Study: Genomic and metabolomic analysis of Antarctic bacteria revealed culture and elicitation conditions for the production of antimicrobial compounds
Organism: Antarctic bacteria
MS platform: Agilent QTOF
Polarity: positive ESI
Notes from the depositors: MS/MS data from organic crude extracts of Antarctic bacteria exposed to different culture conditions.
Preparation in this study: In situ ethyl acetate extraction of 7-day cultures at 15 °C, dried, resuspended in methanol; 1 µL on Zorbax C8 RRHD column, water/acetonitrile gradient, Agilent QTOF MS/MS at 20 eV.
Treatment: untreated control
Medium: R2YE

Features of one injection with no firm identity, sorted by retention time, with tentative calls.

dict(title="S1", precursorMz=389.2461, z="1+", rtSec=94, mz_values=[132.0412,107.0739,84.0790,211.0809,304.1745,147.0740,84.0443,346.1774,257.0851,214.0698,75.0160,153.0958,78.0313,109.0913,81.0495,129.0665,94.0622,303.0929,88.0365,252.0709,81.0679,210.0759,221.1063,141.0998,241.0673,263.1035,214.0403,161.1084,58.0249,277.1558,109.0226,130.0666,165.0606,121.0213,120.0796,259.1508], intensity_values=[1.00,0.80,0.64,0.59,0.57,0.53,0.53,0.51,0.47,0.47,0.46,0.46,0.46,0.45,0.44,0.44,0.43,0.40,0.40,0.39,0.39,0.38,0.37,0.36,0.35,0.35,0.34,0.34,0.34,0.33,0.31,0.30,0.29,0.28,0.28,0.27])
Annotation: Fragments with one fitting formula: 84.0790 C5H10N+, 84.0443 C4H6NO+. Possible markers: 84.0790 (lysine or pipecolate immonium), 84.0443 (glutamate or glutamine fragment).

dict(title="S2", precursorMz=132.1000, z="1+", rtSec=96, mz_values=[58.0652,77.0368,65.0374,51.0213,80.0481,78.0363,91.0548,53.0002,68.0114,90.0474,115.0514,50.0127,63.0225,53.0352,71.0299], intensity_values=[1.00,0.57,0.46,0.34,0.21,0.19,0.17,0.14,0.14,0.11,0.10,0.09,0.09,0.09,0.05], label=["C3H8N+ (C3H6O2 lost)","","C5H5+ (CH9NO2 lost)","C4H3+ (C2H11NO2 lost)","C5H6N+ (CH8O2 lost)","","","","","","","","C5H3+ (CH11NO2 lost)","",""])
Annotation: The ion is C6H14NO2+. This scan alone may not settle the call. Confidence 0.97.

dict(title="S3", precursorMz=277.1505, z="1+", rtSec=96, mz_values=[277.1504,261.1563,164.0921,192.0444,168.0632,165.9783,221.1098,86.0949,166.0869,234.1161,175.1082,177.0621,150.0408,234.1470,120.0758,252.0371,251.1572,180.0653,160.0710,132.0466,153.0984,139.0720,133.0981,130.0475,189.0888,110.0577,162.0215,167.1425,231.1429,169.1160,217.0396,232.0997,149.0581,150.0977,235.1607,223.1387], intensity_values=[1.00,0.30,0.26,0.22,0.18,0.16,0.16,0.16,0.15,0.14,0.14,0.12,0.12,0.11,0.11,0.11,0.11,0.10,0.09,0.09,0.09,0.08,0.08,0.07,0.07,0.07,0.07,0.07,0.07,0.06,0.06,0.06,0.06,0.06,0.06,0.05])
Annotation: Neutral losses: HNCO to 234.1470. Fragments with one fitting formula: 86.0949 C5H12N+. Possible markers: 86.0949 (leucine or isoleucine immonium).

dict(title="S4", precursorMz=132.1000, z="1+", rtSec=98, mz_values=[132.1004,86.0952,105.0665,58.0643,79.0545,55.0513,108.0399,87.1019,118.0612,73.0310,77.0350,80.0486,58.9952,59.0765,107.0880,81.0662,62.9257,107.0365,104.0482,72.9383], intensity_values=[1.00,0.32,0.12,0.08,0.07,0.06,0.06,0.05,0.05,0.05,0.04,0.04,0.03,0.03,0.02,0.02,0.02,0.02,0.02,0.01], label=["C6H14NO2+ precursor","C5H12N+ (CH2O2 lost)","","C3H8N+ (C3H6O2 lost)","C6H7+ (2 H2O + NH3 lost)","","","","","","","C5H6N+ (CH8O2 lost)","","","","","","","",""])
Annotation: C6H14NO2+; most likely C6H13NO2 as [M+H]+. No structure assigned. This scan alone may not settle the call. Confidence 0.83.

dict(title="S5", precursorMz=132.1000, z="1+", rtSec=98, mz_values=[58.0642,51.0224,77.0384,115.0531,59.0701,89.0364,60.0816,123.9763,91.0513,79.0533,67.0513,118.0624,54.0336,75.0222,76.0305,127.0486,64.0281], intensity_values=[1.00,0.30,0.27,0.13,0.12,0.10,0.09,0.08,0.08,0.07,0.06,0.06,0.06,0.05,0.05,0.05,0.04], label=["C3H8N+ (C3H6O2 lost)","C4H3+ (C2H11NO2 lost)","","","","","C3H10N+ (C3H4O2 lost)","","","C6H7+ (2 H2O + NH3 lost)","","","C3H4N+ (C3H10O2 lost)","","","",""])
Annotation: The ion is C6H14NO2+. This scan alone may not settle the call. Confidence 0.95.

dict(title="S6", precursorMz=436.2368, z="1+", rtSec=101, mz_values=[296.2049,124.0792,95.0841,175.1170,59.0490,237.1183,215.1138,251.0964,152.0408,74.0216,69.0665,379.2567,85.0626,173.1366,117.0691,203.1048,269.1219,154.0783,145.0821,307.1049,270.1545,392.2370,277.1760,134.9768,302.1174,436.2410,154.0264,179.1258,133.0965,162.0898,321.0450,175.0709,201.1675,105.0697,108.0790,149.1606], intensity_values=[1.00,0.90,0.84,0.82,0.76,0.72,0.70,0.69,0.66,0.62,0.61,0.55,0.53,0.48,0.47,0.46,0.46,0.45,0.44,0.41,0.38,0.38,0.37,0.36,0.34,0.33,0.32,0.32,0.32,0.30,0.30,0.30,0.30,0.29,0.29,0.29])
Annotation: Fragments with one fitting formula: 105.0697 C8H9+, 59.0490 C3H7O+.

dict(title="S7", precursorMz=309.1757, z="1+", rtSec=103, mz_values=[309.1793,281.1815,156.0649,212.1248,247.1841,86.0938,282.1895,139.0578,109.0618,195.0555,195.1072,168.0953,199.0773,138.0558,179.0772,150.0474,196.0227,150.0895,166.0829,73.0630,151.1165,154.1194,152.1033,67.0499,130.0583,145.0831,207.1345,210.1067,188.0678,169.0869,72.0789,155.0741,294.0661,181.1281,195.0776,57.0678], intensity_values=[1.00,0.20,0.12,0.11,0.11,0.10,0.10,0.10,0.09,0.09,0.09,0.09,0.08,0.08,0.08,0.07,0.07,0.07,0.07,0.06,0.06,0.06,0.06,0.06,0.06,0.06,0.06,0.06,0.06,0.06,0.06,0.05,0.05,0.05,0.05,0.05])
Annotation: Tentative composition C14H26N2NaO4+. The call may need more than this one scan.

dict(title="S8", precursorMz=132.1000, z="1+", rtSec=104, mz_values=[58.0640,77.0372,51.0225,78.0401,118.0621,91.0492,115.0497,64.0176,79.0537,65.0352,73.0277,89.0390,79.0427,90.0423,117.0530,55.0168,63.0211,92.8994,93.0526,57.0565], intensity_values=[1.00,0.30,0.29,0.14,0.12,0.11,0.09,0.09,0.08,0.08,0.08,0.08,0.08,0.07,0.06,0.05,0.05,0.05,0.05,0.04], label=["C3H8N+ (C3H6O2 lost)","","C4H3+ (C2H11NO2 lost)","","","","","","C6H7+ (2 H2O + NH3 lost)","","C3H5O2+ (C3H9N lost)","","","","","C3H3O+ (C3H11NO lost)","C5H3+ (CH11NO2 lost)","","",""])
Annotation: C6H14NO2+; most likely C6H13NO2 as [M+H]+. No structure assigned. This scan alone may not settle the call. Confidence 0.82.

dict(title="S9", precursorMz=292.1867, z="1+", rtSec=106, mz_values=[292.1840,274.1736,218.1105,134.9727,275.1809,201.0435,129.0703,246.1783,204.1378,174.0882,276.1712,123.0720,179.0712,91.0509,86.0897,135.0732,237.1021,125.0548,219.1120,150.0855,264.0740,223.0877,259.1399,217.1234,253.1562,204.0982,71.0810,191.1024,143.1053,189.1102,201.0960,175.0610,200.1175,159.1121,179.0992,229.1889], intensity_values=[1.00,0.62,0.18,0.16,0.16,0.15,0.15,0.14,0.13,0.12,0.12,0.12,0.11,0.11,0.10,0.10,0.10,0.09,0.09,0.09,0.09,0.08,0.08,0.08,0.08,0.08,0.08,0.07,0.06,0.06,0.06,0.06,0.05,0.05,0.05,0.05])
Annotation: Candidate ion formulas, none certain: C12H26N3O5+ (44% of fragment height).

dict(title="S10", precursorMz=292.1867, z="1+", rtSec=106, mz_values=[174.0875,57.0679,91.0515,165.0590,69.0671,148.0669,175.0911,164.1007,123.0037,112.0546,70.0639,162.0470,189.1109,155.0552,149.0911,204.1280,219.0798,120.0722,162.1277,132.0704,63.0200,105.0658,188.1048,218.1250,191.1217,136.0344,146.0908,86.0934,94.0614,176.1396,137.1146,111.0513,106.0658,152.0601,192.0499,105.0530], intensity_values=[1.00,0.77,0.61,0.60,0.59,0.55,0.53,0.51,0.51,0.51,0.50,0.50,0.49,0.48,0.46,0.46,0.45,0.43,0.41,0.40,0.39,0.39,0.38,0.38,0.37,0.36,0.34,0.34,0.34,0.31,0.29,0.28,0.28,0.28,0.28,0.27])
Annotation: Tentative composition C17H26NO3+. This scan alone may not settle the call. Some main peaks are unassigned, so the spectrum may be mixed.

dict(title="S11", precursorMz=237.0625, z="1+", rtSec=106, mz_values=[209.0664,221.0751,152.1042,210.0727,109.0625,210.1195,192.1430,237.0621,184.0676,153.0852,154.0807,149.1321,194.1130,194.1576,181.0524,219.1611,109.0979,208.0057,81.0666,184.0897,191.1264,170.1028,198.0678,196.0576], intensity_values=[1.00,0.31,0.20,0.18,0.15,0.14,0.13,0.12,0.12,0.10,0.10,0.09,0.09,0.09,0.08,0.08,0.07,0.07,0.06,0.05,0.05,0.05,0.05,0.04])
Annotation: The ion is C14H9N2O2+. This scan alone may not settle the call.

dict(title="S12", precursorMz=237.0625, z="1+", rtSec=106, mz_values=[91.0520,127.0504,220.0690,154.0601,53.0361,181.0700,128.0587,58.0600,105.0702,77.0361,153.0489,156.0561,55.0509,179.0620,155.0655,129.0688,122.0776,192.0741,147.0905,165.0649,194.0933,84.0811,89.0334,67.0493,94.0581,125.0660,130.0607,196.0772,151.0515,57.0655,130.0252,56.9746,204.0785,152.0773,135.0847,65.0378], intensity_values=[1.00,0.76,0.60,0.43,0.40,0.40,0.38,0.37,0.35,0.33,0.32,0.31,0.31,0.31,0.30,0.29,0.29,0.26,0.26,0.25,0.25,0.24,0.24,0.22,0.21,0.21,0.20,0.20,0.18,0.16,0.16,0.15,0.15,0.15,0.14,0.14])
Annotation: The ion is C14H9N2O2+. This scan alone may not settle the call. Some main peaks are unassigned, so the spectrum may be mixed.

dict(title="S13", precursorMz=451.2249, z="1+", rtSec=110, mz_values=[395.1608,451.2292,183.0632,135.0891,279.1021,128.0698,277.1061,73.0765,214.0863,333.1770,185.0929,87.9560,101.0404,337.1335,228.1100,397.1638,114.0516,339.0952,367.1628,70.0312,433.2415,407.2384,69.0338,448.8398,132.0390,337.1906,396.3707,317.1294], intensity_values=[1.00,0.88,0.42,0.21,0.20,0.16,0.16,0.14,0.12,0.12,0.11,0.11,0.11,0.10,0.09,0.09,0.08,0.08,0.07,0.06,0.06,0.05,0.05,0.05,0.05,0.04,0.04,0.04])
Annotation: The ion is C22H36NaO8+. Another ion of the same compound would help confirm this. Some main peaks are unassigned, so the spectrum may be mixed.

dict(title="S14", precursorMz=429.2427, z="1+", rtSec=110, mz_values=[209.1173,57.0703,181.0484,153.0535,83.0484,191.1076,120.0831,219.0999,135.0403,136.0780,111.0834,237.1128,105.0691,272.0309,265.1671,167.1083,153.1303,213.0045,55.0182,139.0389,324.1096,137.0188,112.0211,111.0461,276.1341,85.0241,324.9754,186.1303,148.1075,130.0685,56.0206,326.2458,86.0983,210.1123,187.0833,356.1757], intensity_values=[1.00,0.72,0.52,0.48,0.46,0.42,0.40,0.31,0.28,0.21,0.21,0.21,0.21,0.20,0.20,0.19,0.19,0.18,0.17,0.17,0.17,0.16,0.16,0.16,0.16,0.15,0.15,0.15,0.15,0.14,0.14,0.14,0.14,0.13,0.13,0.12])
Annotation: Fragments with one fitting formula: 57.0703 C4H9+, 55.0182 C3H3O+.

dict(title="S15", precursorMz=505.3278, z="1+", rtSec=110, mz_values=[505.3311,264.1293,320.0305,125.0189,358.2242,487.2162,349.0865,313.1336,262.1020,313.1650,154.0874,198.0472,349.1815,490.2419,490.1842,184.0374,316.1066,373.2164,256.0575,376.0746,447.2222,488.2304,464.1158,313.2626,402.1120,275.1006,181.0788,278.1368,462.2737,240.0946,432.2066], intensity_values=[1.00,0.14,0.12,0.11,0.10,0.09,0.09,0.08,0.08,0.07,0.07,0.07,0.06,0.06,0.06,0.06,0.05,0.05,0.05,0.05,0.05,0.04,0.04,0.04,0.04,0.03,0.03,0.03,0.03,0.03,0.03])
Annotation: Tentative composition C24H50NaO9+. Another ion of the same compound would help confirm this.

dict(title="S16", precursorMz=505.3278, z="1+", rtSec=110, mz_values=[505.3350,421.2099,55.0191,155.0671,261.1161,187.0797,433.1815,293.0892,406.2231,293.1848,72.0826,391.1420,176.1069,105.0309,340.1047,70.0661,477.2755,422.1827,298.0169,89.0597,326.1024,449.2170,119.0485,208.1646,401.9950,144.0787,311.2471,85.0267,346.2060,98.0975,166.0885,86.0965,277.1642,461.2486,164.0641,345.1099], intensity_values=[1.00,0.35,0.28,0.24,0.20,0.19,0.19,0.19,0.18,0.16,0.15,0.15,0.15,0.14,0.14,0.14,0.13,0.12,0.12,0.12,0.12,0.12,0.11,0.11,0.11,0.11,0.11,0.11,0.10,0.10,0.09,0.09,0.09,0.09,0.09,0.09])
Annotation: Fragments with one fitting formula: 98.0975 C6H12N+, 89.0597 C4H9O2+, 86.0965 C5H12N+, 70.0661 C4H8N+, 55.0191 C3H3O+. Possible markers: 89.0597 (polyethylene glycol unit), 86.0965 (leucine or isoleucine immonium), 70.0661 (proline immonium).
